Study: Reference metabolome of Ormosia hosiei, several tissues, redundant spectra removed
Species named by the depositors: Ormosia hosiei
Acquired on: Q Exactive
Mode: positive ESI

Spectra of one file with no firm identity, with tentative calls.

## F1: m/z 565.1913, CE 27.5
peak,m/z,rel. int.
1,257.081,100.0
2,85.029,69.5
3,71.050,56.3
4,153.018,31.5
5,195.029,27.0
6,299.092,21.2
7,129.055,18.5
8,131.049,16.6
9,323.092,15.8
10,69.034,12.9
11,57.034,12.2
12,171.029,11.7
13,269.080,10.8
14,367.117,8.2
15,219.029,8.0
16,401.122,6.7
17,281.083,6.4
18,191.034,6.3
[M+H]+ of C27H32O13; a weak lead is CC1OC(OCC2OC(Oc3cc(O)c4c(c3)OC(c3ccccc3)CC4=O)C(O)C(O)C2O)C(O)C(O)C1O or something close to it. Class: Flavonoids.
Annotated peaks: 57.034 C3H5O+; 69.034 C4H5O+; 71.050 C4H7O+; 85.029 C4H5O2+; 129.055 C6H9O3+; 131.049 C9H7O+; 153.018 C7H5O4+; 171.029 C7H7O5+; 191.034 C10H7O4+; 195.029 C9H7O5+; 219.029 C11H7O5+; 257.081 C15H13O4+; 269.080 C16H13O4+; 299.092 C17H15O5+; 323.092 C19H15O5+; 367.117 C21H19O6+; 401.122 C21H21O8+
Structure candidates for C27H32O13 [M+H]+, most likely first: CC1OC(OCC2OC(Oc3cc(O)c4c(c3)OC(c3ccccc3)CC4=O)C(O)C(O)C2O)C(O)C(O)C1O: 0.33; Pinocembrin 7-rhamnosylglucoside, CC1OC(OC2C(Oc3cc(O)c4c(c3)OC(c3ccccc3)CC4=O)OC(CO)C(O)C2O)C(O)C(O)C1O: 0.11; none of these: 0.56

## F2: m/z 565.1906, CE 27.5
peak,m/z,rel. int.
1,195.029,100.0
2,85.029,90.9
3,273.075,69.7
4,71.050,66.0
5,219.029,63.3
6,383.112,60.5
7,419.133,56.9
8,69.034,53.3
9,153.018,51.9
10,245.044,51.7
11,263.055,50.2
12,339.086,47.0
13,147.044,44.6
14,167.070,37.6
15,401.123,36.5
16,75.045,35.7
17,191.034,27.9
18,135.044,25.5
[M+H]+ of C27H32O13; a weak lead is CC1OC(OC2C(Oc3cc(O)c4c(c3)OC(c3ccc(O)cc3)CC4=O)OC(C)C(O)C2O)C(O)C(O)C1O or something close to it. Class: Flavonoids.
Annotated peaks: 69.034 C4H5O+; 71.050 C4H7O+; 75.045 C3H7O2+; 85.029 C4H5O2+; 135.044 C8H7O2+; 147.044 C9H7O2+; 153.018 C7H5O4+; 167.070 C9H11O3+; 191.034 C10H7O4+; 195.029 C9H7O5+; 219.029 C11H7O5+; 245.044 C13H9O5+; 263.055 C13H11O6+; 273.075 C15H13O5+; 339.086 C19H15O6+; 383.112 C21H19O7+; 401.123 C21H21O8+; 419.133 C21H23O9+
Structure candidates for C27H32O13 [M+H]+, most likely first: CC1OC(OC2C(Oc3cc(O)c4c(c3)OC(c3ccc(O)cc3)CC4=O)OC(C)C(O)C2O)C(O)C(O)C1O: 0.35; CC1OC(OC2C(C)OC(Oc3cc(O)c4c(c3)OC(c3ccc(O)cc3)CC4=O)C(O)C2O)C(O)C(O)C1O: 0.05; none of these: 0.60

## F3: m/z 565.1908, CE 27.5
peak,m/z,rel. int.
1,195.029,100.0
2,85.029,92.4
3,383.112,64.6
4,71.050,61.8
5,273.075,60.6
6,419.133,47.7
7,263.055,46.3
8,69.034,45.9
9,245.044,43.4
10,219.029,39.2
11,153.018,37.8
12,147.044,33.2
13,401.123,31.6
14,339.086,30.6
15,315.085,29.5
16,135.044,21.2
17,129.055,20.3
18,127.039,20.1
[M+H]+ of C27H32O13; a weak lead is CC1OC(OC2C(Oc3cc(O)c4c(c3)OC(c3ccc(O)cc3)CC4=O)OC(C)C(O)C2O)C(O)C(O)C1O or something close to it. Class: Flavonoids.
Annotated peaks: 69.034 C4H5O+; 71.050 C4H7O+; 85.029 C4H5O2+; 127.039 C6H7O3+; 129.055 C6H9O3+; 135.044 C8H7O2+; 147.044 C9H7O2+; 153.018 C7H5O4+; 195.029 C9H7O5+; 219.029 C11H7O5+; 245.044 C13H9O5+; 263.055 C13H11O6+; 273.075 C15H13O5+; 339.086 C19H15O6+; 383.112 C21H19O7+; 401.123 C21H21O8+; 419.133 C21H23O9+
Structure candidates for C27H32O13 [M+H]+, most likely first: CC1OC(OC2C(Oc3cc(O)c4c(c3)OC(c3ccc(O)cc3)CC4=O)OC(C)C(O)C2O)C(O)C(O)C1O: 0.35; CC1OC(OC2C(C)OC(Oc3cc(O)c4c(c3)OC(c3ccc(O)cc3)CC4=O)C(O)C2O)C(O)C(O)C1O: 0.05; none of these: 0.60

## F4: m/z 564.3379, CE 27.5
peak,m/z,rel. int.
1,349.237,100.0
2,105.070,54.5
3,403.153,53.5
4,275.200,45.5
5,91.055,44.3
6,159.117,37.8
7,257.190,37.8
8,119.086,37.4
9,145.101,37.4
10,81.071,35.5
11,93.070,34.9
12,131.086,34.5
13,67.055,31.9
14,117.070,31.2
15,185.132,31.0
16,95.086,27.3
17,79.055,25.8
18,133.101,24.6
Ion C27H50NO11+, likely [M+NH4]+ of C27H46O11; structure open.
Annotated peaks: 67.055 C5H7+; 79.055 C6H7+; 81.071 C6H9+; 91.055 C7H7+; 93.070 C7H9+; 95.086 C7H11+; 105.070 C8H9+; 117.070 C9H9+; 119.086 C9H11+; 131.086 C10H11+; 133.101 C10H13+; 145.101 C11H13+; 159.117 C12H15+; 185.132 C14H17+; 257.190 C18H25O+; 275.200 C18H27O2+

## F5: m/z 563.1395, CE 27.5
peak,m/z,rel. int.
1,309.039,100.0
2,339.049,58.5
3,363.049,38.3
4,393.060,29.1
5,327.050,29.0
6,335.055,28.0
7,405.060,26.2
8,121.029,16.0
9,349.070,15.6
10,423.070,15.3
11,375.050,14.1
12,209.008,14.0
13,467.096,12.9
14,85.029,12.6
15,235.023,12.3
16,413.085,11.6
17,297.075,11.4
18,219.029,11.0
Ion formula probably C26H27O14+.
Annotated peaks: 85.029 C4H5O2+; 121.029 C7H5O2+; 209.008 C9H5O6+; 219.029 C11H7O5+; 235.023 C11H7O6+; 297.075 C17H13O5+; 309.039 C17H9O6+; 327.050 C17H11O7+; 335.055 C19H11O6+; 339.049 C18H11O7+; 349.070 C20H13O6+; 467.096 C24H19O10+ (C2H8O4 lost)

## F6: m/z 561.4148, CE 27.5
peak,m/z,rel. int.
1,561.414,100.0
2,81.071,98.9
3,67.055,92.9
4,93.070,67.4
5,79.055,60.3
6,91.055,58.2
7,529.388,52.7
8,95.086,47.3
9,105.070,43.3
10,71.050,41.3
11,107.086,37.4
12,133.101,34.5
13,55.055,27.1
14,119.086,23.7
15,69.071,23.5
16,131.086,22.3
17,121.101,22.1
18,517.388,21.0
Ion formula probably C34H57O6+.
Annotated peaks: 55.055 C4H7+; 67.055 C5H7+; 69.071 C5H9+; 71.050 C4H7O+; 79.055 C6H7+; 81.071 C6H9+; 91.055 C7H7+; 93.070 C7H9+; 95.086 C7H11+; 105.070 C8H9+; 107.086 C8H11+; 119.086 C9H11+; 121.101 C9H13+; 131.086 C10H11+; 133.101 C10H13+; 517.388 C32H53O5+ (C2H4O lost); 529.388 C33H53O5+ (CH4O lost); 561.414 C34H57O6+ precursor

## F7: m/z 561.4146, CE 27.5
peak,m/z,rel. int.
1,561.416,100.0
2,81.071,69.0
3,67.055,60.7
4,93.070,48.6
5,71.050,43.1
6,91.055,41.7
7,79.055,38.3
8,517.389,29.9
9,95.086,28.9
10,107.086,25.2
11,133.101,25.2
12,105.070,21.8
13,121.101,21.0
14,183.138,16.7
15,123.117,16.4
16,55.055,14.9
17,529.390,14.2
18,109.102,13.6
Ion formula probably C34H57O6+.
Annotated peaks: 55.055 C4H7+; 67.055 C5H7+; 71.050 C4H7O+; 79.055 C6H7+; 81.071 C6H9+; 91.055 C7H7+; 93.070 C7H9+; 95.086 C7H11+; 105.070 C8H9+; 107.086 C8H11+; 109.102 C8H13+; 121.101 C9H13+; 123.117 C9H15+; 133.101 C10H13+; 183.138 C11H19O2+; 517.389 C32H53O5+ (C2H4O lost); 529.390 C33H53O5+ (CH4O lost); 561.416 C34H57O6+ precursor

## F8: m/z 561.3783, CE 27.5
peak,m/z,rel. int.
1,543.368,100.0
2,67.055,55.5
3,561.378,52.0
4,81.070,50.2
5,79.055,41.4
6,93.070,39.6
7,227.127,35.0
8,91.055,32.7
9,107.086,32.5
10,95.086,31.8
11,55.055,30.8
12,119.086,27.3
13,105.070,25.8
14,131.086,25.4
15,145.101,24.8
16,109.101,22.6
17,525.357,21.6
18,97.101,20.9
Ion C33H53O7+, likely [M+H]+ of C33H52O7; structure open.
Annotated peaks: 55.055 C4H7+; 67.055 C5H7+; 79.055 C6H7+; 81.070 C6H9+; 91.055 C7H7+; 93.070 C7H9+; 95.086 C7H11+; 97.101 C7H13+; 105.070 C8H9+; 107.086 C8H11+; 109.101 C8H13+; 119.086 C9H11+; 131.086 C10H11+; 145.101 C11H13+; 227.127 C12H19O4+; 525.357 C33H49O5+ (2 H2O lost); 543.368 C33H51O6+ (H2O lost); 561.378 C33H53O7+ precursor

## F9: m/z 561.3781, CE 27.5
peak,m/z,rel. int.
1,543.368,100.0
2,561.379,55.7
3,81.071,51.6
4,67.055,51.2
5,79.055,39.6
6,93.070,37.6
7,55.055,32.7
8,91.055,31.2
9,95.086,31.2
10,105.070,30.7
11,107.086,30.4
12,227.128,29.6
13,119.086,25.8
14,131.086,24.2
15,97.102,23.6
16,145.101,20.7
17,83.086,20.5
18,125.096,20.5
Ion C33H53O7+, likely [M+H]+ of C33H52O7; structure open.
Annotated peaks: 55.055 C4H7+; 67.055 C5H7+; 79.055 C6H7+; 81.071 C6H9+; 83.086 C6H11+; 91.055 C7H7+; 93.070 C7H9+; 95.086 C7H11+; 97.102 C7H13+; 105.070 C8H9+; 107.086 C8H11+; 119.086 C9H11+; 125.096 C8H13O+; 131.086 C10H11+; 145.101 C11H13+; 227.128 C12H19O4+; 543.368 C33H51O6+ (H2O lost); 561.379 C33H53O7+ precursor

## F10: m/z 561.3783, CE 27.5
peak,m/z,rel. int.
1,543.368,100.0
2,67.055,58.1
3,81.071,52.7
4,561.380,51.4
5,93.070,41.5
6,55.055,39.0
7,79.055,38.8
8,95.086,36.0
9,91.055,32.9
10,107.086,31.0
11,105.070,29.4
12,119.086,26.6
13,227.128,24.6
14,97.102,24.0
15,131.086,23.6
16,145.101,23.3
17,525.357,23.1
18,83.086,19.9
Ion C33H53O7+, likely [M+H]+ of C33H52O7; structure open.
Annotated peaks: 55.055 C4H7+; 67.055 C5H7+; 79.055 C6H7+; 81.071 C6H9+; 83.086 C6H11+; 91.055 C7H7+; 93.070 C7H9+; 95.086 C7H11+; 97.102 C7H13+; 105.070 C8H9+; 107.086 C8H11+; 119.086 C9H11+; 131.086 C10H11+; 145.101 C11H13+; 227.128 C12H19O4+; 525.357 C33H49O5+ (2 H2O lost); 543.368 C33H51O6+ (H2O lost); 561.380 C33H53O7+ precursor

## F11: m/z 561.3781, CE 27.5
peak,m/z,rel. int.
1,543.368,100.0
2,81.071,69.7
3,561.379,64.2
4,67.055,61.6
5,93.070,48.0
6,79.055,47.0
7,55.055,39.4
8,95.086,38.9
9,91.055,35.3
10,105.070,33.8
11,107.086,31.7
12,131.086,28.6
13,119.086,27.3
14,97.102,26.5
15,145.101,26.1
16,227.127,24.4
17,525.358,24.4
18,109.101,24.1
Ion C33H53O7+, likely [M+H]+ of C33H52O7; structure open.
Annotated peaks: 55.055 C4H7+; 67.055 C5H7+; 79.055 C6H7+; 81.071 C6H9+; 91.055 C7H7+; 93.070 C7H9+; 95.086 C7H11+; 97.102 C7H13+; 105.070 C8H9+; 107.086 C8H11+; 109.101 C8H13+; 119.086 C9H11+; 131.086 C10H11+; 145.101 C11H13+; 227.127 C12H19O4+; 525.358 C33H49O5+ (2 H2O lost); 543.368 C33H51O6+ (H2O lost); 561.379 C33H53O7+ precursor

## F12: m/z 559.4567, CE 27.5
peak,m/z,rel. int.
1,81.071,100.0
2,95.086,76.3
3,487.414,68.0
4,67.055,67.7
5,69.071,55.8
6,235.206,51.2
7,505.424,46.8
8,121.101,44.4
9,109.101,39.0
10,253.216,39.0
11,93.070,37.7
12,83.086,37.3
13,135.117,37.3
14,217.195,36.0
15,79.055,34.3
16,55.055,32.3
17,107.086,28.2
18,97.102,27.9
Tentative formulas, best first: C32H63O7+ 0.78. If right, neutral C32H62O7, [M+H]+. Assuming C32H63O7+: assigned ions: 505.424 C32H57O4+, 487.414 C32H55O3+, 253.216 C16H29O2+, 235.206 C16H27O+, 217.195 C16H25+, 135.117 C10H15+, 121.101 C9H13+, 109.101 C8H13+, 107.086 C8H11+, 97.102 C7H13+, 95.086 C7H11+, 93.070 C7H9+, 83.086 C6H11+, 81.071 C6H9+, 79.055 C6H7+, 69.071 C5H9+, 67.055 C5H7+, 55.055 C4H7+. Precursor loses 3 H2O to 505.424.

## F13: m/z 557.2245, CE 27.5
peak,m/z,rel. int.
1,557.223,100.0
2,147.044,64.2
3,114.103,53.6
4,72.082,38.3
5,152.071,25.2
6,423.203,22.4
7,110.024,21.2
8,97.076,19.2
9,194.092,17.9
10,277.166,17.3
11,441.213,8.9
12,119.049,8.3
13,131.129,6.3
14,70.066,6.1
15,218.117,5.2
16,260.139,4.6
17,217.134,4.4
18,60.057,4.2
Fragments with one fitting formula: 152.071 C8H10NO2+, 131.129 C5H15N4+, 114.103 C5H12N3+, 110.024 C5H4NO2+, 97.076 C5H9N2+.

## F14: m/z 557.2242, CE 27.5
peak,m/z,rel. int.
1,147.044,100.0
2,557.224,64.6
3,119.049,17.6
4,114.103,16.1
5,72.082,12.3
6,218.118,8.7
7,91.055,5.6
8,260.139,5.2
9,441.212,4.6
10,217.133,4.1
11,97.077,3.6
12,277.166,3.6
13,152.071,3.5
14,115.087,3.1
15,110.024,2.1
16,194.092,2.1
Tentative formulas, best first: C27H33N4O9+ 0.09. Fragments with one fitting formula: 114.103 C5H12N3+, 91.055 C7H7+.

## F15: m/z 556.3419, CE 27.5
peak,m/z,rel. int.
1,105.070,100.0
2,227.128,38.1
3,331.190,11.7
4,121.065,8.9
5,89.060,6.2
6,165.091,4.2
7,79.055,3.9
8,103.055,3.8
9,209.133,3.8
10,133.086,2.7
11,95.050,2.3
Tentative formulas, best first: C36H46NO4+ 0.76. Assuming C36H46NO4+: main product ions: 331.190 C20H27O4+, 227.128 C12H19O4+, 165.091 C10H13O2+, 121.065 C8H9O+, 105.070 C8H9+.
